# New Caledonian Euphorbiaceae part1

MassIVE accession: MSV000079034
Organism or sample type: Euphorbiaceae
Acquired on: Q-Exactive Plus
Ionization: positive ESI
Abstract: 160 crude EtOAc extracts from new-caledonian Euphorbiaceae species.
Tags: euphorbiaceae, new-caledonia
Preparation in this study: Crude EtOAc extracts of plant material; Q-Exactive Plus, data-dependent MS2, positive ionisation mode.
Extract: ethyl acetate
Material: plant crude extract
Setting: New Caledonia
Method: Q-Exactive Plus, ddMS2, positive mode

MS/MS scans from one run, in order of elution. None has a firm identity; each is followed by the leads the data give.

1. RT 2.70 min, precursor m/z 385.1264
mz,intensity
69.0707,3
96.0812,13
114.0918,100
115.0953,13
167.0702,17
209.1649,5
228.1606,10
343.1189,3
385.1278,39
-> By mass alone: 114.0918 C6H12NO+, 96.0812 C6H10N+.

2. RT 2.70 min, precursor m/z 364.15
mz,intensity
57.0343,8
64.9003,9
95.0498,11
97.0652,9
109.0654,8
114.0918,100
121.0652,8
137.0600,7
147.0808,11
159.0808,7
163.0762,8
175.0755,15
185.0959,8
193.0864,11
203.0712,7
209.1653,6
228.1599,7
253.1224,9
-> By mass alone: 121.0652 C8H9O+, 114.0918 C6H12NO+, 109.0654 C7H9O+, 97.0652 C6H9O+, 95.0498 C6H7O+, 57.0343 C3H5O+.

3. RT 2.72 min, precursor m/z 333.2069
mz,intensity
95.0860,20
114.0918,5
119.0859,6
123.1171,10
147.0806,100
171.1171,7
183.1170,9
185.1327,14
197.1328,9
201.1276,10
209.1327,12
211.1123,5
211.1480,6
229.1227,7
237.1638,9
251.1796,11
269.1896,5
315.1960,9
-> By mass alone: 171.1171 C13H15+, 123.1171 C9H15+, 119.0859 C9H11+, 95.0860 C7H11+.

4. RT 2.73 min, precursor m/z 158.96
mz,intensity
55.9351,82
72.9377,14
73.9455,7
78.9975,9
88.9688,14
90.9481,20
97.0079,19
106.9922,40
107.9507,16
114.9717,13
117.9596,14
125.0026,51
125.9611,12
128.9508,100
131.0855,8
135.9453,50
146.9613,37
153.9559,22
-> Reads as inorganic or metal-containing ion.

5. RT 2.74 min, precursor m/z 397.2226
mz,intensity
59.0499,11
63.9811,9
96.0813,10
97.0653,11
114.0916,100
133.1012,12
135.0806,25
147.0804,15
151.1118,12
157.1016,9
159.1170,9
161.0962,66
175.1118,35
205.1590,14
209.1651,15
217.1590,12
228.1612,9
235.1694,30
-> By mass alone: 159.1170 C12H15+, 157.1016 C12H13+, 151.1118 C10H15O+, 135.0806 C9H11O+, 133.1012 C10H13+, 114.0916 C6H12NO+, 97.0653 C6H9O+, 96.0813 C6H10N+, 59.0499 C3H7O+.

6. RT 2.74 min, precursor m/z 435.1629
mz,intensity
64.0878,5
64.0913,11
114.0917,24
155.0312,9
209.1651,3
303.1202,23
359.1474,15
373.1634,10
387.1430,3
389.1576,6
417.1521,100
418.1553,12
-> By mass alone: 114.0917 C6H12NO+.

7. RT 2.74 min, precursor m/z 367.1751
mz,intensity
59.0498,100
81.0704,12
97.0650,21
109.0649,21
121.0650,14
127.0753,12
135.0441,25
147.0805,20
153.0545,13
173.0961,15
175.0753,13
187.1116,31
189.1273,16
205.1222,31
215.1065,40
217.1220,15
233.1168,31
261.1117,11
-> By mass alone: 127.0753 C7H11O2+, 121.0650 C8H9O+, 109.0649 C7H9O+, 97.0650 C6H9O+, 81.0704 C6H9+, 59.0498 C3H7O+.

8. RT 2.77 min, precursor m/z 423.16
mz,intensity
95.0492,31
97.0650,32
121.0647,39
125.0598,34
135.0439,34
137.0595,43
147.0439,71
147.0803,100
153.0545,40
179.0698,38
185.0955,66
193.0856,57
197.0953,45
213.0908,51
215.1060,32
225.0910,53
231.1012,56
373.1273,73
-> By mass alone: 125.0598 C7H9O2+, 97.0650 C6H9O+, 95.0492 C6H7O+.

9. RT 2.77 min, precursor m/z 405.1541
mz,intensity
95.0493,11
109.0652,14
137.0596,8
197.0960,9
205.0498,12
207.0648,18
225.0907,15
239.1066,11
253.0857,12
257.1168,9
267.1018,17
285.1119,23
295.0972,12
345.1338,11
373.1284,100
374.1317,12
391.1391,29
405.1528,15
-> By mass alone: 109.0652 C7H9O+, 95.0493 C6H7O+.

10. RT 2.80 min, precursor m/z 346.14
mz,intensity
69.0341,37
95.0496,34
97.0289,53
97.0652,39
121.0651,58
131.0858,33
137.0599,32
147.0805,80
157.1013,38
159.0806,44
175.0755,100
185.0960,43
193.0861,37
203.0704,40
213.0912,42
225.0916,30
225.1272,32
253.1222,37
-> By mass alone: 157.1013 C12H13+, 131.0858 C10H11+, 121.0651 C8H9O+, 97.0652 C6H9O+, 97.0289 C5H5O2+, 95.0496 C6H7O+, 69.0341 C4H5O+.

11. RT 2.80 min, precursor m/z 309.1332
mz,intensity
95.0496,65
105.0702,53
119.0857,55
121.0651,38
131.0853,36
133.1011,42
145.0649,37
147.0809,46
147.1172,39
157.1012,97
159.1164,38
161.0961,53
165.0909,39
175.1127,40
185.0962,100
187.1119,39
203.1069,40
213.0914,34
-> By mass alone: 159.1164 C12H15+, 157.1012 C12H13+, 147.1172 C11H15+, 133.1011 C10H13+, 131.0853 C10H11+, 121.0651 C8H9O+, 119.0857 C9H11+, 105.0702 C8H9+, 95.0496 C6H7O+.

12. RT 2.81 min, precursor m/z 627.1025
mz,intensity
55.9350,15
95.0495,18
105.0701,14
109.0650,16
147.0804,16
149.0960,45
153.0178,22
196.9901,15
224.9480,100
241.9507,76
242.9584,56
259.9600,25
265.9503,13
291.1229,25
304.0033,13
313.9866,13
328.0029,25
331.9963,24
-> By mass alone: 109.0650 C7H9O+, 105.0701 C8H9+, 95.0495 C6H7O+.

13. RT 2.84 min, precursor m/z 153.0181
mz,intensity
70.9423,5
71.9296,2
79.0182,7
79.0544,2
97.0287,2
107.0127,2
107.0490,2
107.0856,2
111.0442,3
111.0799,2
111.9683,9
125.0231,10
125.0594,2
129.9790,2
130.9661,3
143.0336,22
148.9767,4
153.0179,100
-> By mass alone: 97.0287 C5H5O2+, 79.0182 C5H3O+.

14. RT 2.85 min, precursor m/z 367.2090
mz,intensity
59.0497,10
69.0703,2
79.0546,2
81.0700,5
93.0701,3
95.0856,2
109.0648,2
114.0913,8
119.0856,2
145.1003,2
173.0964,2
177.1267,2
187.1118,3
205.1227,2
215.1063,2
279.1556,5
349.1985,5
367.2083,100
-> By mass alone: 119.0856 C9H11+, 114.0913 C6H12NO+, 109.0648 C7H9O+, 95.0856 C7H11+, 93.0701 C7H9+, 81.0700 C6H9+, 79.0546 C6H7+, 69.0703 C5H9+, 59.0497 C3H7O+.

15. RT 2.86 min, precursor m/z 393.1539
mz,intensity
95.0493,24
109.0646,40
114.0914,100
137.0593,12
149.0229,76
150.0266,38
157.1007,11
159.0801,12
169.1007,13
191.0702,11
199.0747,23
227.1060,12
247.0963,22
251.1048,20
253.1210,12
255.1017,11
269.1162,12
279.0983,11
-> By mass alone: 169.1007 C13H13+, 157.1007 C12H13+, 114.0914 C6H12NO+, 95.0493 C6H7O+.

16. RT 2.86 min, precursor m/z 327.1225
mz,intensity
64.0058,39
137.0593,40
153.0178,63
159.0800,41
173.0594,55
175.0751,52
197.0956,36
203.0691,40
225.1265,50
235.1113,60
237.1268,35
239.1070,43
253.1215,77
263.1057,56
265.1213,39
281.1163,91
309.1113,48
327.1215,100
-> Unassigned.

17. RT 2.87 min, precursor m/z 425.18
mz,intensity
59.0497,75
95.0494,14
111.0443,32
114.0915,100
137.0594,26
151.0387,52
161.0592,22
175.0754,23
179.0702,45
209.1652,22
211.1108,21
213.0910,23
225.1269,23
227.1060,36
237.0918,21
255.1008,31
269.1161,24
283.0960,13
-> By mass alone: 114.0915 C6H12NO+, 111.0443 C6H7O2+, 95.0494 C6H7O+, 59.0497 C3H7O+.

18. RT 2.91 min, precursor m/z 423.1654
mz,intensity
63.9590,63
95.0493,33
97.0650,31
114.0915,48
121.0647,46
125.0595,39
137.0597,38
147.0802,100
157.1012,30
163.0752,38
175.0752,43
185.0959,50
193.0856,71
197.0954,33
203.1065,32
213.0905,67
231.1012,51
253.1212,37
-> By mass alone: 157.1012 C12H13+, 121.0647 C8H9O+, 114.0915 C6H12NO+, 97.0650 C6H9O+, 95.0493 C6H7O+.

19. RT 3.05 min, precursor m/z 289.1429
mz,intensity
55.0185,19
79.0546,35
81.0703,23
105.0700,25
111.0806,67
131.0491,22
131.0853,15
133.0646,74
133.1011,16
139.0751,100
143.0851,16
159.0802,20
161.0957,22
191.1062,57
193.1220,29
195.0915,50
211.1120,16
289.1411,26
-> By mass alone: 143.0851 C11H11+, 133.1011 C10H13+, 131.0853 C10H11+, 111.0806 C7H11O+, 105.0700 C8H9+, 81.0703 C6H9+, 79.0546 C6H7+, 55.0185 C3H3O+.

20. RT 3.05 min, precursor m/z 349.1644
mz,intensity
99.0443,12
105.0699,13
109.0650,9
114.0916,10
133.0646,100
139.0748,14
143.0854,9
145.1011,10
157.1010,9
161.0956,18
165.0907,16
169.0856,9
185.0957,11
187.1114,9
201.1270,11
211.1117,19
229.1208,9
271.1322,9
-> By mass alone: 157.1010 C12H13+, 145.1011 C11H13+, 143.0854 C11H11+, 114.0916 C6H12NO+, 109.0650 C7H9O+, 105.0699 C8H9+, 99.0443 C5H7O2+.

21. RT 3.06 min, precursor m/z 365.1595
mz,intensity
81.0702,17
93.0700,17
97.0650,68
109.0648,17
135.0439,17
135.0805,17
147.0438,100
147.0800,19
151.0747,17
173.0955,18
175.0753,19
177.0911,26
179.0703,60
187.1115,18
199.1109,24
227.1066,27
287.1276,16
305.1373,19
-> By mass alone: 135.0805 C9H11O+, 109.0648 C7H9O+, 97.0650 C6H9O+, 93.0700 C7H9+, 81.0702 C6H9+.

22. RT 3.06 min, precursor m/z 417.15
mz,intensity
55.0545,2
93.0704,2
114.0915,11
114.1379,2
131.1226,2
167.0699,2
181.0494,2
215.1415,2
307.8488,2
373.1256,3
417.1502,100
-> By mass alone: 114.0915 C6H12NO+, 93.0704 C7H9+, 55.0545 C4H7+.

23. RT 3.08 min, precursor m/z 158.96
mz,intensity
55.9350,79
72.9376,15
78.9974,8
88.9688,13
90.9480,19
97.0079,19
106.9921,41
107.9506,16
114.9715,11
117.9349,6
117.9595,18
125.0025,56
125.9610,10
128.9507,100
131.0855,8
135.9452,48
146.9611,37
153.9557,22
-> Reads as inorganic or metal-containing ion.

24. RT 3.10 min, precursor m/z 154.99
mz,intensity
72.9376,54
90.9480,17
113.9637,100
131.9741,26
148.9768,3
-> Reads as inorganic or metal-containing ion.

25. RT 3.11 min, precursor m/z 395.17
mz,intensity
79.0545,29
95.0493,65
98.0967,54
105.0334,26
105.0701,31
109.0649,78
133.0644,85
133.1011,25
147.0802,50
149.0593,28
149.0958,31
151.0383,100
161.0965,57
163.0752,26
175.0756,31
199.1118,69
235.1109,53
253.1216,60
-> By mass alone: 133.1011 C10H13+, 109.0649 C7H9O+, 105.0701 C8H9+, 98.0967 C6H12N+, 95.0493 C6H7O+, 79.0545 C6H7+.
